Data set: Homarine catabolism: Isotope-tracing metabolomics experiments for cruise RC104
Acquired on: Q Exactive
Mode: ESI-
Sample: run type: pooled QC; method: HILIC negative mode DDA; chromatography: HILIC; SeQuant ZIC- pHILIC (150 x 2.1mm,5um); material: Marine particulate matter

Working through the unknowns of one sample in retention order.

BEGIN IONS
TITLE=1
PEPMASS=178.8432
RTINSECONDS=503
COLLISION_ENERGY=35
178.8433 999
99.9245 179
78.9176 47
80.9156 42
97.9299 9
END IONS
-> Reads as inorganic or metal-containing ion. Estimated probability 0.80.

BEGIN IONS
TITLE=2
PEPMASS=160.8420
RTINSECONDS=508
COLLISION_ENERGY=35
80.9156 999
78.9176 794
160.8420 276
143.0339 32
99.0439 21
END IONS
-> Reads as inorganic or metal-containing ion. Estimated probability 0.80.

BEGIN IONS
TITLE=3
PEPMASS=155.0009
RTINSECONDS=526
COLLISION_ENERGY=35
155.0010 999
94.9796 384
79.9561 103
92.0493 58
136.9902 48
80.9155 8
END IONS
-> Reads as inorganic or metal-containing ion. Estimated probability 0.80.

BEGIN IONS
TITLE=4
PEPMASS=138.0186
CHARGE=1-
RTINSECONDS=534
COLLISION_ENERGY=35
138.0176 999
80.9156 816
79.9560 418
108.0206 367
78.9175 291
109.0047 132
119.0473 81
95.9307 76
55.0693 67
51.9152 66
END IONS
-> Reads as inorganic or metal-containing ion. Estimated probability 0.80.

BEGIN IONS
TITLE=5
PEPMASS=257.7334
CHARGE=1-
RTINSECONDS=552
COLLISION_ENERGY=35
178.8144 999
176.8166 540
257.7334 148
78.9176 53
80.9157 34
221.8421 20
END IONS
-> Reads as inorganic or metal-containing ion. Estimated probability 0.80.

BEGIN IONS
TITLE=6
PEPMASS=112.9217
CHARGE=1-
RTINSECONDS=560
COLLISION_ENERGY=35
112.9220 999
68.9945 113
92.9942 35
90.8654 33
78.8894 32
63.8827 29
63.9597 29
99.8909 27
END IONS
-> Reads as inorganic or metal-containing ion. Estimated probability 0.65.

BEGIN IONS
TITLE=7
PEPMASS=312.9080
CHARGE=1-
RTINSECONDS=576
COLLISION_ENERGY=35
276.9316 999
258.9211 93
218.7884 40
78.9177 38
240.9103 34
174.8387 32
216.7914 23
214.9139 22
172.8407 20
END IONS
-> Reads as inorganic or metal-containing ion. Estimated probability 0.80.

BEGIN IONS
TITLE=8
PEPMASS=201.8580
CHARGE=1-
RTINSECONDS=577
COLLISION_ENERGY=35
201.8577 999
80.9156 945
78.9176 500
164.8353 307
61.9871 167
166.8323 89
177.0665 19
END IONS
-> Reads as inorganic or metal-containing ion. Estimated probability 0.80.

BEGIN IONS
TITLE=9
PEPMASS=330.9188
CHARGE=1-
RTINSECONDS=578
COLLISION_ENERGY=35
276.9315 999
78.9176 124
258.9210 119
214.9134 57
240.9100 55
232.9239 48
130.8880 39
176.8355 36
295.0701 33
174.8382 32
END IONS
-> Reads as inorganic or metal-containing ion. Estimated probability 0.80.

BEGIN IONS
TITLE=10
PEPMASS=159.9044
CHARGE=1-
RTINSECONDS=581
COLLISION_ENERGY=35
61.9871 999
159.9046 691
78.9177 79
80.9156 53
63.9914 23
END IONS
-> Reads as inorganic or metal-containing ion. Estimated probability 0.80.

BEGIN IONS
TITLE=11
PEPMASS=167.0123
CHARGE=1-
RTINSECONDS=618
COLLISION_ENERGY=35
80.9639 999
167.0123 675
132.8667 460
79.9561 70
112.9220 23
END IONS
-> Reads as inorganic or metal-containing ion. Estimated probability 0.80.

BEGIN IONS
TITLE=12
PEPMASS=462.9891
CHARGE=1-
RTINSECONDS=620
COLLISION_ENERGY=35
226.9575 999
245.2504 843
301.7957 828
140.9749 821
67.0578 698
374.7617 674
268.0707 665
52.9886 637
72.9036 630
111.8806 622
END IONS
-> Reads as inorganic or metal-containing ion. Estimated probability 0.65.

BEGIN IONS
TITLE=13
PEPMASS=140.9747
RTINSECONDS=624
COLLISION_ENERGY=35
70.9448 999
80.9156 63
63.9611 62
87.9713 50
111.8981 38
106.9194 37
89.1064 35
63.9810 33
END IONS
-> Reads as inorganic or metal-containing ion. Estimated probability 0.80.

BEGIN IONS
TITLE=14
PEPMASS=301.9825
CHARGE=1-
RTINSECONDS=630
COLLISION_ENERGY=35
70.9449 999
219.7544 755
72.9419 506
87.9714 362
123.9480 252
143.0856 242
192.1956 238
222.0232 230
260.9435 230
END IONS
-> Reads as inorganic or metal-containing ion. Estimated probability 0.65.

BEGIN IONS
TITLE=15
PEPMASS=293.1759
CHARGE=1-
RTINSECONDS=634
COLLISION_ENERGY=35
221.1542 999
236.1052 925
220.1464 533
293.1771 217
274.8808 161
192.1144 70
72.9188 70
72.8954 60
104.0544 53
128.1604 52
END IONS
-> Candidate ion formulas, none certain: C17H25O4- (score 0.80, explains 52%). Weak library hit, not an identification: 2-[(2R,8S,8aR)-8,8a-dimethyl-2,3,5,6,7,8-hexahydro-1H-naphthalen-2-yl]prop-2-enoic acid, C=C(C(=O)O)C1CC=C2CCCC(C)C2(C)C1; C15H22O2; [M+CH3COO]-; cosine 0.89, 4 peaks.

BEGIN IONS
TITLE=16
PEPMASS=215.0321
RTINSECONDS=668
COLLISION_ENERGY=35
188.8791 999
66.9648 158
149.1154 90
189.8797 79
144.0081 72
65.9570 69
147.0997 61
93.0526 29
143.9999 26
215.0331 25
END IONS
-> Ion formula probably C6H12ClO6-. This ion alone may not settle the call.

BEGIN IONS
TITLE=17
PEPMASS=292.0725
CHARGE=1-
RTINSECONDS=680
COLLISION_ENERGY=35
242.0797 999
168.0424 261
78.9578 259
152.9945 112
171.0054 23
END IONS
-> Ion formula probably C8H20ClNO6P-. This ion alone may not settle the call. Estimated probability 0.73.

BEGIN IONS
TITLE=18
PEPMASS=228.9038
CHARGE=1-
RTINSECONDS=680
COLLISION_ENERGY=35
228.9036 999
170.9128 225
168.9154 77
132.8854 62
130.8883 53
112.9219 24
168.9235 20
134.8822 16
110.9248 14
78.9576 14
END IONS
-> Reads as inorganic or metal-containing ion. Estimated probability 0.80.

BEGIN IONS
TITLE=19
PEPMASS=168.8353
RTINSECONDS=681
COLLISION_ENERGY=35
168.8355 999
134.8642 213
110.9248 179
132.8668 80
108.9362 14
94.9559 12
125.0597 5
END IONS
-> Reads as inorganic or metal-containing ion. Estimated probability 0.65.

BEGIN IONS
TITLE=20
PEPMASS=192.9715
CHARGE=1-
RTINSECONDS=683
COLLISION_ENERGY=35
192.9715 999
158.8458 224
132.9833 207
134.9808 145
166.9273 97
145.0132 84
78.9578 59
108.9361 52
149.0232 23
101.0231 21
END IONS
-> Reads as inorganic or metal-containing ion. Estimated probability 0.65.

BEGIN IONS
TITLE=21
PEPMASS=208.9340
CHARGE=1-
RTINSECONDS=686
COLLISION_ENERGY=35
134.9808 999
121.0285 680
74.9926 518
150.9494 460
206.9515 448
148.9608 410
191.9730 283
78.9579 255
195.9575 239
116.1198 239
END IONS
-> Reads as inorganic or metal-containing ion. Estimated probability 0.65. The spectrum may be mixed.

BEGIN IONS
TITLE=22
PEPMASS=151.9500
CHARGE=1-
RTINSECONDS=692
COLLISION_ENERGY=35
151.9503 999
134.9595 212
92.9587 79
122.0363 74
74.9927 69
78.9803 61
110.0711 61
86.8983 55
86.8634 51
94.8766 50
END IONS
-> Reads as inorganic or metal-containing ion. Estimated probability 0.65.

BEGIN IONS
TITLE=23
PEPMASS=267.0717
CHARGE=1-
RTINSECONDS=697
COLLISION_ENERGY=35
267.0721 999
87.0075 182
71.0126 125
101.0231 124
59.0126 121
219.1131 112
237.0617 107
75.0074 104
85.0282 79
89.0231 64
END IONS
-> Losses from the precursor: CH2O to 237.0617. Ion C9H15O9-, likely [M-H]- of C9H16O9; structure open.

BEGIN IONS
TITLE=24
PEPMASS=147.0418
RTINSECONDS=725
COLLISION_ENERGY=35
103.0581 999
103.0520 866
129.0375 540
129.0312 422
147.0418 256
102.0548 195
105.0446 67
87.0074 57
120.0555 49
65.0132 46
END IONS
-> Losses from the precursor: H2O to 129.0312, CO2 to 103.0520. Formula: undetermined. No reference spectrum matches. The spectrum may be mixed.

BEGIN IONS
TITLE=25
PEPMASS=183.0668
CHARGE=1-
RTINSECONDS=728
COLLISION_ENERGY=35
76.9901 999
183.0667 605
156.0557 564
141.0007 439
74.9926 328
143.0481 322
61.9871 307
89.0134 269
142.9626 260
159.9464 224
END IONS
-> Ion formula probably C9H11O4-. Some main peaks are unassigned, so the spectrum may be mixed.

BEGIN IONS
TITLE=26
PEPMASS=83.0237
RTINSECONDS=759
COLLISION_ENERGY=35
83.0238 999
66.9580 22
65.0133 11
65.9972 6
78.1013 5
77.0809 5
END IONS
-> Losses from the precursor: NH3 to 65.9972, H2O to 65.0133. Formula: undetermined. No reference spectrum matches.

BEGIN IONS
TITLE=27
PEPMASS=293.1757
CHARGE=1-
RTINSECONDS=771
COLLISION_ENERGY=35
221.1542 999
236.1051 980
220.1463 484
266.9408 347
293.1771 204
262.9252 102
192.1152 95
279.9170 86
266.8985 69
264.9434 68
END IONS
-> Ion formula probably C17H25O4-. The call may need more than this one scan. Estimated probability 0.83.

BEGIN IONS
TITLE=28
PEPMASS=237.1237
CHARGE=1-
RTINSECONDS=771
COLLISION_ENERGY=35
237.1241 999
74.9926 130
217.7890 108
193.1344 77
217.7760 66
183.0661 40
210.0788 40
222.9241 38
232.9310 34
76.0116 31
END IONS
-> Losses from the precursor: CO2 to 193.1344. Formula: undetermined. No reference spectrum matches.

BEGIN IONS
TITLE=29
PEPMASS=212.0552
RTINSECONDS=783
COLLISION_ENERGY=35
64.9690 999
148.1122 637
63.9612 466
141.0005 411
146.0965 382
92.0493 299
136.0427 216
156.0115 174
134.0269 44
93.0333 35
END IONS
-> Ion formula probably C9H10NO5-. The call may need more than this one scan. The spectrum may be mixed.

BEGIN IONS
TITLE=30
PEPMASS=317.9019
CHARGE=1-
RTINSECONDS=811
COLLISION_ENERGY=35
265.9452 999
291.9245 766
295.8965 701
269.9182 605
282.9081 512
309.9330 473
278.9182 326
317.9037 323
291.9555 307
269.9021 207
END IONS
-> Reads as inorganic or metal-containing ion. Estimated probability 0.65.

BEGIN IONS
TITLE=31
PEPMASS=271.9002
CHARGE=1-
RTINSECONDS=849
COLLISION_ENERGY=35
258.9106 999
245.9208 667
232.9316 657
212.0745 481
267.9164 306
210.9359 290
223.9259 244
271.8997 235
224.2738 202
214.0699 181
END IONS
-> Reads as inorganic or metal-containing ion. Estimated probability 0.80.

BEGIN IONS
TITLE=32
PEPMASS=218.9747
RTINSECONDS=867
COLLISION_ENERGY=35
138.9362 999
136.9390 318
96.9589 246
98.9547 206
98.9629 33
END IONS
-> Reads as inorganic or metal-containing ion. Estimated probability 0.65. The spectrum may be mixed.

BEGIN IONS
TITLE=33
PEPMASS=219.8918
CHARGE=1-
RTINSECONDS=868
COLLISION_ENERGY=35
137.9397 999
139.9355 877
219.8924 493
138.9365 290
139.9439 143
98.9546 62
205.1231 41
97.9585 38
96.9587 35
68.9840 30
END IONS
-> Reads as inorganic or metal-containing ion. Estimated probability 0.65.

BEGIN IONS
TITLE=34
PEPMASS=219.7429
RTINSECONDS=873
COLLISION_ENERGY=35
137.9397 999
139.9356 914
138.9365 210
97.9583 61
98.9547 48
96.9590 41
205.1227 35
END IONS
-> Reads as inorganic or metal-containing ion. Estimated probability 0.65.
